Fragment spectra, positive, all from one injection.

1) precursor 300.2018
{"ions": [[87.0443, 1.000, "C4H7O2+"], [219.1232, 0.284, "C10H19O5+ (loss of C2H11NO2)"], [131.0705, 0.191, "C6H11O3+"], [237.1336, 0.083, "C10H21O6+ (loss of C2H9NO)"]]}
ID: [M+NH4]+ of C12H26O7; best candidate, uncertain: Hexaethylene glycol, OCCOCCOCCOCCOCCOCCO. Elutes at 220 s.
Structure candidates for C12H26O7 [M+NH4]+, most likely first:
  Hexaethylene glycol, OCCOCCOCCOCCOCCOCCO, p=61%
  not listed, p=39%

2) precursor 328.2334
{"ions": [[117.0548, 1.000, "C5H9O3+"], [87.0443, 0.394, "C4H7O2+"], [89.0599, 0.347, "C4H9O2+"], [219.1230, 0.233], [133.0863, 0.208, "C6H13O3+"], [209.0324, 0.183], [131.0703, 0.123, "C6H11O3+"], [237.1342, 0.118], [311.1718, 0.117], [182.0498, 0.071], [161.0812, 0.069, "C7H13O4+"], [183.0535, 0.068], [296.1133, 0.063], [177.1127, 0.062, "C8H17O4+"], [311.1135, 0.062], [310.1296, 0.060], [293.1354, 0.058], [293.1051, 0.057], [283.1758, 0.056, "C12H27O7+ (loss of C2H7N)"], [275.1281, 0.048], [264.1242, 0.046], [265.1101, 0.041], [156.1030, 0.039], [250.1094, 0.038], [84.0809, 0.030], [247.0976, 0.030], [112.0758, 0.029], [247.1338, 0.028], [205.0861, 0.026], [268.1175, 0.026], [111.0442, 0.026], [310.0925, 0.026], [282.1335, 0.026], [264.1813, 0.025], [189.0916, 0.025], [232.0975, 0.025]]}
ID: Ion C14H34NO7+, likely [M+NH4]+ of C14H30O7; structure open. Elutes at 220 s.
Structure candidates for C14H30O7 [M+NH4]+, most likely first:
  2-[2-[2-[2-(2,2-diethoxyethoxy)ethoxy]ethoxy]ethoxy]ethanol, CCOC(COCCOCCOCCOCCO)OCC, p=12%
  not listed, p=88%

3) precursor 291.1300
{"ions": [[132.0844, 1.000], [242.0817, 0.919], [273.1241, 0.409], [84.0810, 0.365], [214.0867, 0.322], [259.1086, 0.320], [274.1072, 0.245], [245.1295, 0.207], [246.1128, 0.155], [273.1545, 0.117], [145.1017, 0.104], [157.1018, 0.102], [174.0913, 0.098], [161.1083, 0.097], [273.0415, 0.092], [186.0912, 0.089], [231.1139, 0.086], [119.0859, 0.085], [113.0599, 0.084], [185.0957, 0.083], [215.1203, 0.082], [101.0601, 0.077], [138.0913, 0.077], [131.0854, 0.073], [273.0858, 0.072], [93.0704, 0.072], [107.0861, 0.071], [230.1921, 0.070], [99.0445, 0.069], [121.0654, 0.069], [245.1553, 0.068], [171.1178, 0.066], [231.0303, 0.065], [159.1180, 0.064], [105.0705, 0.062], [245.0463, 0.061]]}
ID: Small ions: 138.0913 C8H12NO+, 119.0859 C9H11+, 113.0599 C6H9O2+, 101.0601 C5H9O2+, 93.0704 C7H9+, 84.0810 C5H10N+. Often a marker: 84.0810 (lysine or pipecolate immonium); isomers are possible. Elutes at 217 s.

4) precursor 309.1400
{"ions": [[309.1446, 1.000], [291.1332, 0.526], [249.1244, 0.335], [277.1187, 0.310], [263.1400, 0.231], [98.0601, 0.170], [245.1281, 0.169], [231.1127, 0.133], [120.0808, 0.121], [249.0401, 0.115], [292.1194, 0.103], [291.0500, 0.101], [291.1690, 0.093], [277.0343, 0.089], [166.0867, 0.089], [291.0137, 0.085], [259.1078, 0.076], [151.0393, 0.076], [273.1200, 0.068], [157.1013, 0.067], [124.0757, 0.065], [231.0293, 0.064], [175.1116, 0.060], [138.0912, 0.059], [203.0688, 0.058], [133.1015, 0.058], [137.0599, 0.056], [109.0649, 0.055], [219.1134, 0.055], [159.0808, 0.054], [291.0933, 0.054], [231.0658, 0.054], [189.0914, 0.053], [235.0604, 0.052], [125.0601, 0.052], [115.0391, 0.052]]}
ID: Neutral losses: 2 H2O to 273.1200. Small ions: 166.0867 C9H12NO2+, 157.1013 C12H13+, 138.0912 C8H12NO+, 120.0808 C8H10N+, 109.0649 C7H9O+, 98.0601 C5H8NO+. Often a marker: 120.0808 (phenylalanine immonium); isomers are possible. Elutes at 213 s.

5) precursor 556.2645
{"ions": [[89.0599, 1.000, "C4H9O2+"], [133.0861, 0.777, "C6H13O3+"], [459.2806, 0.642, "C20H43O11+ (loss of H3NO3S)"], [177.1132, 0.223, "C8H17O4+"], [476.3083, 0.211], [87.0445, 0.078, "C4H7O2+"], [447.3469, 0.050], [111.0447, 0.050, "C6H7O2+"], [221.1406, 0.045], [152.0716, 0.045, "C8H10NO2+"], [83.0496, 0.045, "C5H7O+"], [165.0677, 0.039], [255.1410, 0.038], [242.9561, 0.037], [76.0491, 0.034]]}
ID: [M+NH4]+ of C20H42O14S; best candidate, uncertain: O=S(=O)(O)OCCOCCOCCOCCOCCOCCOCCOCCOCCOCCO. Likely class: Organic sulfuric acids and derivatives. Elutes at 221 s.
Structure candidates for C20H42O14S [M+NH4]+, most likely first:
  O=S(=O)(O)OCCOCCOCCOCCOCCOCCOCCOCCOCCOCCO, p=64%
  not listed, p=36%

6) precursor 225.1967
{"ions": [[225.1967, 1.000, "C13H25N2O+ (precursor)"], [133.1015, 0.107, "C10H13+ (loss of C3H12N2O)"], [177.0914, 0.104], [107.0857, 0.101, "C8H11+"], [105.0701, 0.091, "C8H9+"], [161.0966, 0.073], [119.0858, 0.067, "C9H11+"], [127.1232, 0.054, "C7H15N2+ (loss of C6H10O)"], [165.0550, 0.053], [165.0914, 0.053], [93.0701, 0.051, "C7H9+"], [121.0651, 0.047, "C8H9O+"], [91.0544, 0.044, "C7H7+"], [149.0602, 0.038], [100.1123, 0.037, "C6H14N+"], [133.0652, 0.035], [137.0602, 0.034], [143.1182, 0.032, "C7H15N2O+ (loss of C6H10)"], [189.0914, 0.032], [145.1016, 0.031], [147.0808, 0.026], [151.0757, 0.025], [147.0444, 0.025], [109.0651, 0.025, "C7H9O+"], [207.0648, 0.025], [207.0995, 0.024], [151.0394, 0.021], [179.1058, 0.021], [123.0806, 0.021, "C8H11O+"], [143.0858, 0.020], [163.0759, 0.020], [137.0964, 0.020, "C9H13O+ (loss of C4H12N2)"], [179.0705, 0.019], [81.0702, 0.019, "C6H9+"], [116.1071, 0.018, "C6H14NO+"], [135.0808, 0.017]]}
ID: Tentative composition C13H25N2O+. The call may need more than this one scan. Elutes at 222 s.
Structure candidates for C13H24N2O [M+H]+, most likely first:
  Dicyclohexylurea, O=C(NC1CCCCC1)NC1CCCCC1, p=25%
  not listed, p=75%

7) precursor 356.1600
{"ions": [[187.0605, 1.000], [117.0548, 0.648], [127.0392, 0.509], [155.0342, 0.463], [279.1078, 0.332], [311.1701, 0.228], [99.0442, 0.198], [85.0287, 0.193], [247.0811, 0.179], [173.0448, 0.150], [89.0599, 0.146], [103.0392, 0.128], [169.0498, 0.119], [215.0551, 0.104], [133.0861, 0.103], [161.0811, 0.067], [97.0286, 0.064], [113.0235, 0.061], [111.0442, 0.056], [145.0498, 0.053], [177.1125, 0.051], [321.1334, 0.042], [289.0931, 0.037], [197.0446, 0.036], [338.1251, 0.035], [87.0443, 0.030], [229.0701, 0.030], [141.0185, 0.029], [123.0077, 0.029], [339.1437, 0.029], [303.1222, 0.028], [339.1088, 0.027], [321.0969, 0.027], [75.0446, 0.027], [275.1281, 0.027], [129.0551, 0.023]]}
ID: Small ions: 169.0498 C8H9O4+, 161.0811 C7H13O4+, 155.0342 C7H7O4+, 145.0498 C6H9O4+, 133.0861 C6H13O3+, 127.0392 C6H7O3+, 117.0548 C5H9O3+, 113.0235 C5H5O3+, 111.0442 C6H7O2+, 103.0392 C4H7O3+, 99.0442 C5H7O2+, 97.0286 C5H5O2+, 89.0599 C4H9O2+, 85.0287 C4H5O2+. Elutes at 222 s.

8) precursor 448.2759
{"ions": [[87.0443, 1.000, "C4H7O2+"], [89.0599, 0.222, "C4H9O2+"], [131.0705, 0.156, "C6H11O3+"], [113.0599, 0.148, "C6H9O2+"], [133.0861, 0.114, "C6H13O3+"], [175.0968, 0.056, "C8H15O4+"], [219.1231, 0.056, "C10H19O5+"], [95.0493, 0.050, "C6H7O+"], [395.2280, 0.047, "C18H35O9+ (loss of 2 H2O + NH3)"], [177.1127, 0.037], [157.0864, 0.033], [201.1120, 0.024], [117.0912, 0.023]]}
ID: Tentative composition C18H42NO11+. Elutes at 215 s.

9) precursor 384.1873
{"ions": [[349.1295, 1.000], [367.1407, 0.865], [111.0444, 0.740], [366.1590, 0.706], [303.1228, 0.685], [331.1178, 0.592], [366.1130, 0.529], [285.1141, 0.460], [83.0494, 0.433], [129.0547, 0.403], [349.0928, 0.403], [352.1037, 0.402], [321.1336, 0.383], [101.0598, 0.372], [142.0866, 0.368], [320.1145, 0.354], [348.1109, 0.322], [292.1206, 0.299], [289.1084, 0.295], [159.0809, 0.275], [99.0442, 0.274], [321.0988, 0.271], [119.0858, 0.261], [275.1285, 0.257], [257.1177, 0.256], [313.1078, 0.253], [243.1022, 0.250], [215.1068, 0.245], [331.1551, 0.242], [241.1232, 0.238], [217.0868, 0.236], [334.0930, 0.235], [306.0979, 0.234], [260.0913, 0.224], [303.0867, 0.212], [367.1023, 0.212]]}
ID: Small ions: 142.0866 C7H12NO2+, 129.0547 C6H9O3+, 119.0858 C9H11+, 111.0444 C6H7O2+, 101.0598 C5H9O2+, 99.0442 C5H7O2+, 83.0494 C5H7O+. Elutes at 212 s.

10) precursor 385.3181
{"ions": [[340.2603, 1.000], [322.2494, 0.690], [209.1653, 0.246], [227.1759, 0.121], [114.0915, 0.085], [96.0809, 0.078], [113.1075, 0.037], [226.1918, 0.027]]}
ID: Tentative formulas, best first: C20H41N4O3+, score 0.77. Top candidate: [M+H]+ of C20H40N4O3. Under C20H41N4O3+: fragments: 340.2603 C18H34N3O3+, 322.2494 C18H32N3O2+, 227.1759 C12H23N2O2+, 209.1653 C12H21N2O+, 114.0915 C6H12NO+, 96.0809 C6H10N+. Neutral losses: C2H7N to 340.2603. Elutes at 222 s.

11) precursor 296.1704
{"ions": [[103.0391, 1.000, "C4H7O3+"], [89.0599, 0.471, "C4H9O2+"], [87.0442, 0.359, "C4H7O2+"], [131.0705, 0.310, "C6H11O3+"], [279.1441, 0.287, "C12H23O7+ (loss of NH3)"], [133.0861, 0.189, "C6H13O3+"], [175.0967, 0.152, "C8H15O4+"], [177.1125, 0.145, "C8H17O4+"], [147.0654, 0.129, "C6H11O4+"], [251.1493, 0.121, "C11H23O6+ (loss of CH3NO)"], [191.0917, 0.117, "C8H15O5+"], [269.1596, 0.103, "C11H25O7+ (loss of HCN)"], [103.0754, 0.076, "C5H11O2+"], [162.1028, 0.068], [163.0967, 0.065, "C7H15O4+"], [165.1124, 0.042, "C7H17O4+"], [246.1122, 0.032], [278.1386, 0.029], [224.0920, 0.028], [264.0859, 0.022], [178.0864, 0.021], [278.1021, 0.021]]}
ID: [M+NH4]+ of C12H22O7; best candidate, uncertain: 1,4,7,10,13,16-hexaoxacyclooctadecan-2-one, O=C1COCCOCCOCCOCCOCCO1. Elutes at 216 s.
Structure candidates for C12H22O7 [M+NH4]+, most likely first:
  1,4,7,10,13,16-hexaoxacyclooctadecan-2-one, O=C1COCCOCCOCCOCCOCCO1, p=66%
  not listed, p=34%

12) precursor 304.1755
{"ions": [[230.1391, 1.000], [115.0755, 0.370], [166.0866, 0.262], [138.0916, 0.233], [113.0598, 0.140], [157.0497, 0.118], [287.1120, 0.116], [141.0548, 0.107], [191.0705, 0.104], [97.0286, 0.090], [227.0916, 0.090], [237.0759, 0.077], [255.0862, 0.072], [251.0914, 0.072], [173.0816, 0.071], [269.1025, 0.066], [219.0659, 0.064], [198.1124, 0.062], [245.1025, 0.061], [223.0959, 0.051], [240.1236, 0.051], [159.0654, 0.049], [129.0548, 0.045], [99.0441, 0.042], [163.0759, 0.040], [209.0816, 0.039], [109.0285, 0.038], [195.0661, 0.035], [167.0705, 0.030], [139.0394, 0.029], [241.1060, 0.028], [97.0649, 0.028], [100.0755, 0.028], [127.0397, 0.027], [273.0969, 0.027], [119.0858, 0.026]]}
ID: Tentative formulas, best first: C14H26NO6+, score 0.58. Under C14H26NO6+: assigned ions: 245.1025 C11H17O6+, 240.1236 C12H18NO4+, 230.1391 C11H20NO4+, 227.0916 C11H15O5+, 223.0959 C12H15O4+, 198.1124 C10H16NO3+, 191.0705 C11H11O3+, 173.0816 C8H13O4+, 166.0866 C9H12NO2+, 163.0759 C10H11O2+, 159.0654 C7H11O4+, 157.0497 C7H9O4+, 141.0548 C7H9O3+, 138.0916 C8H12NO+, 129.0548 C6H9O3+, 115.0755 C6H11O2+, 113.0598 C6H9O2+, 99.0441 C5H7O2+, 97.0286 C5H5O2+. Elutes at 216 s.

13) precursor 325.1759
{"ions": [[325.1767, 1.000, "C16H25N2O5+ (precursor)"], [179.1183, 0.406, "C10H15N2O+"], [263.1758, 0.297, "C15H23N2O2+ (loss of CH2O3)"], [307.1649, 0.178, "C16H23N2O4+ (loss of H2O)"], [289.1542, 0.170, "C16H21N2O3+ (loss of 2 H2O)"], [307.1257, 0.152], [233.0086, 0.142], [247.1171, 0.139], [293.0298, 0.121], [293.1137, 0.114], [275.1113, 0.113], [83.0493, 0.074, "C5H7O+"], [293.1499, 0.072, "C15H21N2O4+ (loss of CH4O)"], [308.1140, 0.064], [124.0756, 0.062, "C7H10NO+"], [279.1352, 0.057, "C14H19N2O4+ (loss of C2H6O)"], [307.0439, 0.057], [191.1063, 0.056, "C12H15O2+"], [279.1674, 0.052], [109.0649, 0.051, "C7H9O+"], [280.1180, 0.050, "C14H18NO5+ (loss of C2H7N)"], [205.0130, 0.049], [275.0565, 0.049], [173.0964, 0.048, "C12H13O+"], [161.0961, 0.047, "C11H13O+"], [135.0806, 0.045, "C9H11O+"], [163.1119, 0.045, "C11H15O+"], [247.0237, 0.044], [105.0701, 0.044, "C8H9+"], [145.1013, 0.043], [147.0812, 0.042, "C10H11O+"], [262.1083, 0.042, "C14H16NO4+ (loss of C2H9NO)"], [201.0903, 0.041], [159.0810, 0.040, "C11H11O+"], [121.0646, 0.040, "C8H9O+"], [119.0857, 0.040, "C9H11+"]]}
ID: Tentative composition C16H25N2O5+. Elutes at 213 s.

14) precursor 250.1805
{"ions": [[250.1806, 1.000, "C15H24NO2+ (precursor)"], [91.0544, 0.389, "C7H7+"], [232.0973, 0.343], [158.1179, 0.199, "C8H16NO2+ (loss of C7H8)"], [204.1026, 0.055], [232.1321, 0.052], [88.0760, 0.026, "C4H10NO+"], [214.0859, 0.019], [232.0352, 0.014], [186.0912, 0.013], [197.1192, 0.013], [151.0870, 0.013], [204.1391, 0.012], [155.0704, 0.012], [187.0969, 0.011], [215.0922, 0.011], [190.0867, 0.011], [115.0756, 0.010], [232.1708, 0.010], [218.1184, 0.010], [206.0387, 0.009], [105.0702, 0.009], [176.0924, 0.008], [197.0813, 0.008], [113.0601, 0.008]]}
ID: Composition C15H24NO2+; not identified further. This scan alone may not settle the call. Elutes at 221 s.
Structure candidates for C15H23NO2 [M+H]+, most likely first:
  8-(benzylamino)octanoic acid, O=C(O)CCCCCCCNCc1ccccc1, p=24%
  6-(1-phenylpropan-2-ylamino)hexanoic acid, CC(Cc1ccccc1)NCCCCCC(=O)O, p=9%
  not listed, p=67%

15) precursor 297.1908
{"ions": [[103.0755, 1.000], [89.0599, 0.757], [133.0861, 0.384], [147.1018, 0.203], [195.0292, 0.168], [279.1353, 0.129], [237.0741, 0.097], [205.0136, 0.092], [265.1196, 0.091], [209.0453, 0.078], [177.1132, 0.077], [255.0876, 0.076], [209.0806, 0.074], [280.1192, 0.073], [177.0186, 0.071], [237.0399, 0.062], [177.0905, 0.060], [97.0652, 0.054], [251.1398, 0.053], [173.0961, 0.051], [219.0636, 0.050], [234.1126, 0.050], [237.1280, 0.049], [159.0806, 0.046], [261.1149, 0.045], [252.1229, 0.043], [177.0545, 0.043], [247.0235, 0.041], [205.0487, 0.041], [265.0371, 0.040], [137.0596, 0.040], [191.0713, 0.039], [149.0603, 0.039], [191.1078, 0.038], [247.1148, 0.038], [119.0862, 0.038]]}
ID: Tentative formulas, best first: C13H29O7+, score 0.35. Small ions: 147.1018 C7H15O3+, 133.0861 C6H13O3+, 103.0755 C5H11O2+, 97.0652 C6H9O+, 89.0599 C4H9O2+. Often a marker: 133.0861 (polyethylene glycol unit), 89.0599 (polyethylene glycol unit); isomers are possible. Elutes at 219 s.

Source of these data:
Source given for the study: environmental samples
MS platform: Q Exactive
This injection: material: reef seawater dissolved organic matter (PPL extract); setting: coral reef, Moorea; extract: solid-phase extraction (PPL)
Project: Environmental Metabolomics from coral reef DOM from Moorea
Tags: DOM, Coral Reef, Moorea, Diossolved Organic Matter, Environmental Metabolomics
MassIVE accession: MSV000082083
